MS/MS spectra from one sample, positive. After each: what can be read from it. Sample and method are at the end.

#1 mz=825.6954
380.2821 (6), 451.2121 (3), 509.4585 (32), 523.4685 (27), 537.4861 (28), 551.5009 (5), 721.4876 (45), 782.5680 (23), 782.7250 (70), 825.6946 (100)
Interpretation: Tentative composition C51H94NaO6+. This scan alone may not settle the call. tR 608 s.

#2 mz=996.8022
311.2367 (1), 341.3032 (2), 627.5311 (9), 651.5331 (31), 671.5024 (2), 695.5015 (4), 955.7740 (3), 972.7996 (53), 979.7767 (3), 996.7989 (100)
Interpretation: Ion formula C65H106NO6+; adduct and structure open. tR 614 s.

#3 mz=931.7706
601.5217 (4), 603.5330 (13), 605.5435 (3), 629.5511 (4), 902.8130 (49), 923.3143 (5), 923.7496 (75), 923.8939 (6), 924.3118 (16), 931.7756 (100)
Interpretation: Tentative composition C59H104NaO6+. This ion alone may not settle the call. Some main peaks are unassigned, so the spectrum may be mixed. tR 637 s.

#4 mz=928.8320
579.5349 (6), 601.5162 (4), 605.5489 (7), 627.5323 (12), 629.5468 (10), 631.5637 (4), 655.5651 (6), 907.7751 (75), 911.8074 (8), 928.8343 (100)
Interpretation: Ion formula C59H110NO6+; adduct and structure open. This scan alone may not settle the call. tR 639 s.

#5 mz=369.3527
88.1125 (7), 135.1158 (9, C10H15+), 147.1166 (11, C11H15+), 149.1316 (6, C11H17+), 161.1324 (13, C12H17+), 175.1463 (6), 215.1792 (4, C16H23+), 243.2081 (4), 301.1449 (8), 369.3524 (100, C27H45+ precursor)
Interpretation: Tentative composition C27H45+. This scan alone may not settle the call. (p = 0.50). tR 657 s.
Candidates for C27H46O [M+H-H2O]+, with the chance of each: Cholesterol, CC(C)CCCC(C)C1CCC2C3CC=C4CC(O)CCC4(C)C3CCC12C (0.28); something else (0.72)

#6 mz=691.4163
301.1400 (38, C16H22NaO4+), 411.9589 (1), 413.2663 (100), 691.4181 (22, C40H60NaO8+ precursor)
Interpretation: Tentative composition C40H60NaO8+. (p = 0.64). tR 659 s.

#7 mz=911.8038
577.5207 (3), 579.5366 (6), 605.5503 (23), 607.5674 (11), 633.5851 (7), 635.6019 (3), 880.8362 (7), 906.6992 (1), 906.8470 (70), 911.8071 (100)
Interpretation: Ion formula C57H108NaO6+; adduct and structure open. This ion alone may not settle the call. tR 661 s.

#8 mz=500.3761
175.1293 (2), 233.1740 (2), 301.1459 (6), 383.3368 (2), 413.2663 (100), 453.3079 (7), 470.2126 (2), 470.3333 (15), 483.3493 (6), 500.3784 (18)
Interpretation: Candidate ion formulas, none certain: C31H50NO4+ (score 0.19, explains 52%). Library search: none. tR 674 s.

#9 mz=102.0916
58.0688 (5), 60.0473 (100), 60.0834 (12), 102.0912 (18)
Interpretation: Tentative composition C5H12NO+. Some main peaks are unassigned, so the spectrum may be mixed. tR 778 s.

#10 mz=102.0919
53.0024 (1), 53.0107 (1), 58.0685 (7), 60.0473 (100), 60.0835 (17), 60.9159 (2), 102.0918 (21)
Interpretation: Tentative composition C5H12NO+. Some main peaks are unassigned, so the spectrum may be mixed. tR 798 s.

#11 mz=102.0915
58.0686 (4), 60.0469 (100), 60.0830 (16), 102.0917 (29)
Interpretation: Tentative composition C5H12NO+. Some main peaks are unassigned, so the spectrum may be mixed. tR 942 s.

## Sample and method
Sample origin: Mus musculus
Sample: material: retinal tissue; time: 1 year old; genotype: Abca1/Abcg1 double knockout, rod specific
Title: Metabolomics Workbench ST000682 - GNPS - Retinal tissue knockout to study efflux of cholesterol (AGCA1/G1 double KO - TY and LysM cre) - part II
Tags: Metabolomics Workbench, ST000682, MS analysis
